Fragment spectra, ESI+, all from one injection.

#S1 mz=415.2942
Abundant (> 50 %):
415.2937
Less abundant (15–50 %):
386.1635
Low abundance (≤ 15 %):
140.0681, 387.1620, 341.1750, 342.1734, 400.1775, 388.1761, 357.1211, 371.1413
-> Ion formula probably C23H40N2NaO3+. This ion alone may not settle the call. Retention 5.3 min.

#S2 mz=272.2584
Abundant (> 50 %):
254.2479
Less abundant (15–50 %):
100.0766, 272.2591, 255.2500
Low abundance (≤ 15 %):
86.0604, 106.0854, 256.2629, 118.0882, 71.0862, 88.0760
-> C16H34NO2+; most likely C16H33NO2 as [M+H]+. No structure assigned. Retention 5.4 min.
Possible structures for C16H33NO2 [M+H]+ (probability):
CCCCCCCCCCCCN1CCOC(O)C1 (in silico): 11%
other: 89%
Assigned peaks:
272.2591 precursor
254.2479 C16H32NO+ (H2O lost)
106.0854 C4H12NO2+ (C12H22 lost)
86.0604 C4H8NO+ (C12H26O lost)

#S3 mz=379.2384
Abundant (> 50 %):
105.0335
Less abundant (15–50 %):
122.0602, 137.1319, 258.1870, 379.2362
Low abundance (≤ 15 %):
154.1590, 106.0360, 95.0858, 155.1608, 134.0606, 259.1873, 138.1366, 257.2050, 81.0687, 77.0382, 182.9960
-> [M+H]+ of C24H30N2O2; best candidate, uncertain: N-[(5-benzamido-1,3,3-trimethylcyclohexyl)methyl]benzamide, CC1(C)CC(NC(=O)c2ccccc2)CC(C)(CNC(=O)c2ccccc2)C1. Likely class: Benzene and substituted derivatives. Retention 5.7 min.
Possible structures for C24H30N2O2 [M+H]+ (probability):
N-[(5-benzamido-1,3,3-trimethylcyclohexyl)methyl]benzamide, CC1(C)CC(NC(=O)c2ccccc2)CC(C)(CNC(=O)c2ccccc2)C1: 65%
N-[4-(2-benzamidopropan-2-yl)-1-methylcyclohexyl]benzamide, CC1(NC(=O)c2ccccc2)CCC(C(C)(C)NC(=O)c2ccccc2)CC1: 4%
other: 31%
Assigned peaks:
379.2362 precursor
154.1590 C10H20N+
137.1319 C10H17+
134.0606 C8H8NO+
122.0602 C7H8NO+
105.0335 C7H5O+
95.0858 C7H11+

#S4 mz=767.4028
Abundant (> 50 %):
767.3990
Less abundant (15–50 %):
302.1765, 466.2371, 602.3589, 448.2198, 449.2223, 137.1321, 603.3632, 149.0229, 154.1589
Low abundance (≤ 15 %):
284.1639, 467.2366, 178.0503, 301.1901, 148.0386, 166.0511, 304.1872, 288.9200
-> C44H55N4O8+; most likely C44H54N4O8 as [M+H]+. No structure assigned. Retention 5.7 min.
Assigned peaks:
767.3990 precursor
602.3589 C36H48N3O5+ (C8H7NO3 lost)
466.2371 C31H32NO3+
449.2223 C30H29N2O2+
448.2198 C23H32N2O7+•
304.1872 C13H26N3O5+
302.1765 C21H22N2+•
301.1901 C18H25N2O2+
284.1639 C18H22NO2+
178.0503 C9H8NO3+
154.1589 C10H20N+
149.0229 C8H5O3+
148.0386 C8H6NO2+
137.1321 C10H17+

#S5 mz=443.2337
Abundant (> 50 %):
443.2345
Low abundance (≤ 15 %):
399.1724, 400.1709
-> The ion is C28H31N2O3+. A better scan would help confirm this. Retention 5.7 min.

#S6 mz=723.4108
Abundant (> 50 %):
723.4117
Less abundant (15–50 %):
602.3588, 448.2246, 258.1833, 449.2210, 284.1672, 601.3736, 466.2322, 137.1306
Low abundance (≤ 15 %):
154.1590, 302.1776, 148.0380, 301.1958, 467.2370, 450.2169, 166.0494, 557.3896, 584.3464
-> C43H55N4O6+; most likely C43H54N4O6 as [M+H]+. No structure assigned. Retention 6.0 min.
Assigned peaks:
723.4117 precursor
602.3588 C36H48N3O5+ (C7H7NO lost)
601.3736 C36H49N4O4+ (C7H6O2 lost)
584.3464 C36H46N3O4+ (C7H9NO2 lost)
557.3896 C40H49N2+ (C3H6N2O6 lost)
466.2322 C26H32N3O5+
450.2169 C29H28N3O2+
449.2210 C30H29N2O2+
302.1776 C21H22N2+•
301.1958 C23H25+
258.1833 C15H22N4+•
166.0494 C8H8NO3+
154.1590 C10H20N+
148.0380 C6H4N4O+•

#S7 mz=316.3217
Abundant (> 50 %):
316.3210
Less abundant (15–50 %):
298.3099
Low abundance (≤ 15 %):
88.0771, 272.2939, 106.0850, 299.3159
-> The ion is C19H42NO2+. A better scan would help confirm this. Retention 6.2 min.
Possible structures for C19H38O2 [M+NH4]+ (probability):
FA 19:0, CCCCCCCCCCCCCCCCCCC(=O)O: 30%
other: 70%
Assigned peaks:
316.3210 precursor
298.3099 C19H40NO+ (H2O lost)
272.2939 C17H38NO+ (C2H4O lost)

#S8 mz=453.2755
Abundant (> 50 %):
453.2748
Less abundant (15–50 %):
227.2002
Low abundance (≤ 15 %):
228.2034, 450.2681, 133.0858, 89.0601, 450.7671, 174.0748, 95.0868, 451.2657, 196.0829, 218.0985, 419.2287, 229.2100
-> [M+H]+ of C27H36N2O4; best candidate, uncertain: Repaglinide, CCOc1cc(CC(=O)NC(CC(C)C)c2ccccc2N2CCCCC2)ccc1C(=O)O. A better scan would help confirm this. Retention 6.9 min.
Possible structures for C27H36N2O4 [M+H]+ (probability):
Repaglinide, CCOc1cc(CC(=O)NC(CC(C)C)c2ccccc2N2CCCCC2)ccc1C(=O)O: 56%
other: 44%
Assigned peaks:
453.2748 precursor
227.2002 C14H27O2+

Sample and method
Source given for the study: Marine Sediment
MS platform: impact
Extract: 50% methanol
Material: marine reef sediment
Method: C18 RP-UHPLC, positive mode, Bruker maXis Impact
Data set: SEED Sediment Samples Dec 2018
